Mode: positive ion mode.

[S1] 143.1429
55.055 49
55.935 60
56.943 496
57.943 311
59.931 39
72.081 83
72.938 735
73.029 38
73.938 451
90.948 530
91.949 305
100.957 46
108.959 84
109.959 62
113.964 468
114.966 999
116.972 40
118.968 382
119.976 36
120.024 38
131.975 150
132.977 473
Likely inorganic or metal-containing ion. It comes off at 0.2 min.

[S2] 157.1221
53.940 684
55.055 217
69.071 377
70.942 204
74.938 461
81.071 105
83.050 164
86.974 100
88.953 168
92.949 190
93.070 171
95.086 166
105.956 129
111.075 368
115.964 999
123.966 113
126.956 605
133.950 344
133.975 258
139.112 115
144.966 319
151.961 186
Neutral losses: H2O to 139.112. Peaks explained: 139.112 C9H15O+, 95.086 C7H11+, 93.070 C7H9+, 83.050 C5H7O+, 69.071 C5H9+, 55.055 C4H7+. Tentative composition C9H17O2+. Some main peaks are unassigned, so the spectrum may be mixed. It comes off at 0.2 min.

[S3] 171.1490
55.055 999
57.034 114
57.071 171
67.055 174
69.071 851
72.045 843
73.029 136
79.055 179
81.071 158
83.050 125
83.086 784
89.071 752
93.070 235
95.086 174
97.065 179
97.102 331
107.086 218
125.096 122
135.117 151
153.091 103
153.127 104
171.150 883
Ion C9H19N2O+, likely [M+H]+ of C9H18N2O; structure open. It comes off at 0.1 min.

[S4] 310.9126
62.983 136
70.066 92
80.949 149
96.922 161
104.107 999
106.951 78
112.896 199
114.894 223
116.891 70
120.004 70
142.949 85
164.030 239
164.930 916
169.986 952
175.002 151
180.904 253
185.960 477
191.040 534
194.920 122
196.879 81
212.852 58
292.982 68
Likely inorganic or metal-containing ion. It comes off at 0.3 min.

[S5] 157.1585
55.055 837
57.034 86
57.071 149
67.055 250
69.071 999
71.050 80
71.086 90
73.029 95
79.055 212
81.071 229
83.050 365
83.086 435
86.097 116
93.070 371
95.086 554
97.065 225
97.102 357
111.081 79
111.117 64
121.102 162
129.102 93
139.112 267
By mass alone: 97.102 C7H13+, 83.086 C6H11+, 69.071 C5H9+, 57.071 C4H9+, 55.055 C4H7+. No formula scored well. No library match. It comes off at 0.2 min.

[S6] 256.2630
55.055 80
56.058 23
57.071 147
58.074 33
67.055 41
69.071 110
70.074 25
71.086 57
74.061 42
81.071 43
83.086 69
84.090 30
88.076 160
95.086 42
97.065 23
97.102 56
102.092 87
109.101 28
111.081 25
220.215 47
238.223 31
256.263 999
[M+H]+ of C16H33NO; a weak lead is Palmitamide, CCCCCCCCCCCCCCCC(N)=O or something close to it. It comes off at 0.2 min.
Candidates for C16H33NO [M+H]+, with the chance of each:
Palmitamide, CCCCCCCCCCCCCCCC(N)=O (57%)
other (43%)

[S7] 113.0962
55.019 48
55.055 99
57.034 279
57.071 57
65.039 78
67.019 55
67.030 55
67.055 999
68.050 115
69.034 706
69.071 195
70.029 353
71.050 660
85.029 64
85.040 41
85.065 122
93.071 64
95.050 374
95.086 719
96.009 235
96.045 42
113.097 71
Neutral losses: H2O to 95.086, C3H6 to 71.050, C2H6O to 67.055, C4H8 to 57.034. Ion C7H13O+, likely [M+H]+ of C7H12O; structure open. Class: Organooxygen compounds. It comes off at 0.2 min.
Candidates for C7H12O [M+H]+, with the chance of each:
4-Heptenal, CCC=CCCC=O (26%)
2-methylcyclohexanone, CC1CCCCC1=O (7%)
1-Hepten-3-one, C=CC(=O)CCCC (5%)
1,6-Heptadien-4-ol, C=CCC(O)CC=C (3%)
other (59%)

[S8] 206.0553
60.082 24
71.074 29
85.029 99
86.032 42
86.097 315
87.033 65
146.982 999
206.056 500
Neutral losses: C3H9N to 146.982. [M+Na]+ of C5H14NO4P, probably Phosphocholine, C[N+](C)(C)CCOP(=O)([O-])O. Class: Organic phosphoric acids and derivatives. It comes off at 0.3 min.
Candidates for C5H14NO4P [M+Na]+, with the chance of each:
Phosphocholine, C[N+](C)(C)CCOP(=O)([O-])O (90%)
other (10%)

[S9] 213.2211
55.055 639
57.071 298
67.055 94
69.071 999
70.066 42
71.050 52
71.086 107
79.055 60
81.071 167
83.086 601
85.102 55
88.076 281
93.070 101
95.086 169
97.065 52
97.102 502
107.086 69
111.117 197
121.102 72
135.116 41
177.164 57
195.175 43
Ion C14H29O+, likely [M+H]+ of C14H28O; structure open. Class: Fatty Acyls. It comes off at 0.1 min.

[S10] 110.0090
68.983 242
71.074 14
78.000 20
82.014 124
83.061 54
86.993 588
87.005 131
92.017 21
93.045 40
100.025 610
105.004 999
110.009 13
Probably not a sample metabolite as such: magnesium adduct ion, MgC3H4NO2+. It comes off at 0.3 min.

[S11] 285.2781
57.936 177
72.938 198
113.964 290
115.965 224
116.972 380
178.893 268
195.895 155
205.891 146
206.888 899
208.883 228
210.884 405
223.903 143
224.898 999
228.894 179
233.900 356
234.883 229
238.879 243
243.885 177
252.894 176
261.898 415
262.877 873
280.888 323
Likely inorganic or metal-containing ion. It comes off at 0.2 min.

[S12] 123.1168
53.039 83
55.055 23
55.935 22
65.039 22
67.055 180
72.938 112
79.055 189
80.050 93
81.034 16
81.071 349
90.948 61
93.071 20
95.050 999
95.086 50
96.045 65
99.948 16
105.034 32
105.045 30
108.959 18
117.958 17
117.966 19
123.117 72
Neutral losses: C3H6 to 81.071, C4H8 to 67.055. Fragment formulas: 81.071 C6H9+, 79.055 C6H7+, 67.055 C5H7+, 53.039 C4H5+. Tentative composition C9H15+. It comes off at 0.2 min.

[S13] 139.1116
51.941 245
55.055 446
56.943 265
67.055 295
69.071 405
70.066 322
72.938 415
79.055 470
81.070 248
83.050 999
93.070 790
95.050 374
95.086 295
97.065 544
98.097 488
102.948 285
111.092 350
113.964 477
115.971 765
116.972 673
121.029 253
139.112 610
Neutral losses: C3H6 to 97.065, C2H6O to 93.070, C4H8 to 83.050. By mass alone: 98.097 C6H12N+, 97.065 C6H9O+, 93.070 C7H9+, 83.050 C5H7O+, 79.055 C6H7+. No formula scored well. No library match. It comes off at 0.2 min.

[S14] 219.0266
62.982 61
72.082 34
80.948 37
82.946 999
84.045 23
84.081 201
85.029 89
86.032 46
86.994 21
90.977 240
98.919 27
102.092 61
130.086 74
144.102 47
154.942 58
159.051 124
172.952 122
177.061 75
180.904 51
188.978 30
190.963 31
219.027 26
By mass alone: 85.029 C4H5O2+. No formula scored well. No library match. It comes off at 0.3 min.

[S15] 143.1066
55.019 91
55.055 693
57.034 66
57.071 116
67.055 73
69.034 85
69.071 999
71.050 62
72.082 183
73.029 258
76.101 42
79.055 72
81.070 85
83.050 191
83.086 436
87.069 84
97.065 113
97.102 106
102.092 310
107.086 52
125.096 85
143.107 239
Neutral losses: CH2O2 to 97.102, C2H6O to 97.065, C2H4O2 to 83.086. Fragments: 83.086 C6H11+, 83.050 C5H7O+, 73.029 C3H5O2+, 69.071 C5H9+, 57.071 C4H9+, 55.055 C4H7+. Ion C8H15O2+, likely [M+H]+ of C8H14O2; structure open. Class: Lactones. It comes off at 0.1 min.
Candidates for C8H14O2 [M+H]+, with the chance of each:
gamma-Octanolactone, CCCCC1CCC(=O)O1 (21%)
CCCC1CCCC(=O)O1 (15%)
5-butan-2-yloxolan-2-one, CCC(C)C1CCC(=O)O1 (3%)
other (61%)

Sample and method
Sample origin: Mus musculus
Mass spectrometer: Q Exactive Plus
Study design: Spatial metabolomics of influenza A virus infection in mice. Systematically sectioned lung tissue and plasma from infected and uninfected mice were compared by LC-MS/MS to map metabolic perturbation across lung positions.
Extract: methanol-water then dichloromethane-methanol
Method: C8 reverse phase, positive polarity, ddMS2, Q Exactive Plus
Material: lung tissue
Latitude and longitude as deposited: 35.19 N, 97.44 W
Treatment: uninfected control
Health: healthy
Study: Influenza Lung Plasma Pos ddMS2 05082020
